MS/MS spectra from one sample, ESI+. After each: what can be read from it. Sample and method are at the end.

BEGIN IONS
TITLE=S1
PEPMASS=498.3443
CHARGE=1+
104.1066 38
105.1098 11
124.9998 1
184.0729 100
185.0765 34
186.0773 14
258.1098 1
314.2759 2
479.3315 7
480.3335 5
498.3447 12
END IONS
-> Best ion formula, uncertain: C24H51NO7P+. The selected precursor is its M+2 isotope peak. tR 451 s.

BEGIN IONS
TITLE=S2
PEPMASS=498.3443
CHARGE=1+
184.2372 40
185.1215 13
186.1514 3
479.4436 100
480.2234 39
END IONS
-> Best ion formula, uncertain: C24H51NO7P+. The selected precursor is its M+2 isotope peak. tR 451 s.

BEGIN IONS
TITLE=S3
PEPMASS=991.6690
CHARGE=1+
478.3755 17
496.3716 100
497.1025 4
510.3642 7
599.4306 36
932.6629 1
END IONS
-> Ion formula C48H101N2O14P2+; adduct and structure open. A better scan would help confirm this. tR 453 s.
Annotated peaks: 510.3642 C25H52NO9+; 599.4306 C29H65N2O6P2+

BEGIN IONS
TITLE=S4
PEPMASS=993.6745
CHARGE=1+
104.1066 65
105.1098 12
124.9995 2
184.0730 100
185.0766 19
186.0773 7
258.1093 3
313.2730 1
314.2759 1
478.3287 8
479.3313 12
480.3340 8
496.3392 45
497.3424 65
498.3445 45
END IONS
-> Best ion formula, uncertain: C48H101N2O14P2+. The selected precursor is its M+2 isotope peak. tR 454 s.

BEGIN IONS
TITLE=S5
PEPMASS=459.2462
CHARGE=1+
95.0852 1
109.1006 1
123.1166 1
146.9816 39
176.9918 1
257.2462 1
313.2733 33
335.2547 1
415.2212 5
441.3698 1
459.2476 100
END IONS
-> [M+Na]+ of C21H41O7P; a weak lead is C=COP(=O)(O)OCC(O)COC(=O)CCCCCCCCCCCCCCC or something close to it. Likely class: Glycerophospholipids. tR 457 s.
Annotated peaks: 146.9816 C2H5NaO4P+; 313.2733 C19H37O3+; 415.2212 C19H37NaO6P+; 459.2476 C21H41NaO7P+ precursor
Candidates for C21H41O7P [M+Na]+, with the chance of each: C=COP(=O)(O)OCC(O)COC(=O)CCCCCCCCCCCCCCC 0.25; CCCCCCCCCCCCCCCC(=O)OCC(O)COP1(=O)OCCO1 (in silico) 0.10; other 0.65

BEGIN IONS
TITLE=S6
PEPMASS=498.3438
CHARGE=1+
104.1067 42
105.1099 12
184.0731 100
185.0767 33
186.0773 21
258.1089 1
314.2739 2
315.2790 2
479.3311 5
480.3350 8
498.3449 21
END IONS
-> Best ion formula, uncertain: C24H51NO7P+. The selected precursor is its M+2 isotope peak. tR 458 s.

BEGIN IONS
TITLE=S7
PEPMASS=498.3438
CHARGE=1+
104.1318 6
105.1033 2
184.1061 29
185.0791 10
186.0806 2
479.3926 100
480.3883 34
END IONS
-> Best ion formula, uncertain: C27H48NO7+. A better scan would help confirm this. Some main peaks are unassigned, so the spectrum may be mixed. tR 459 s.

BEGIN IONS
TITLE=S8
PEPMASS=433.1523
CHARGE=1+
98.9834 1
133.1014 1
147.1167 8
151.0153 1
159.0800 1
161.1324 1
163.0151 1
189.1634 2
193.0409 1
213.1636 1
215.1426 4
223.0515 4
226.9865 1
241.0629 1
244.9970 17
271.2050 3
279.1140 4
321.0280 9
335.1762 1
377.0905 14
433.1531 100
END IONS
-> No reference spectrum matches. Formula candidates: C24H27NaO4P+ (100% of fragment height). Precursor loses C4H8 to 377.0905. Fragments with one fitting formula: 161.1324 C12H17+, 147.1167 C11H15+. tR 459 s.

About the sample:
Sample origin: Homo sapiens
Acquired on: LTQ Velos ETD
Sample: method: LC-MS/MS lipidomics positive mode; clinical group: reference population, no known metabolic disease; material: blood plasma
Study: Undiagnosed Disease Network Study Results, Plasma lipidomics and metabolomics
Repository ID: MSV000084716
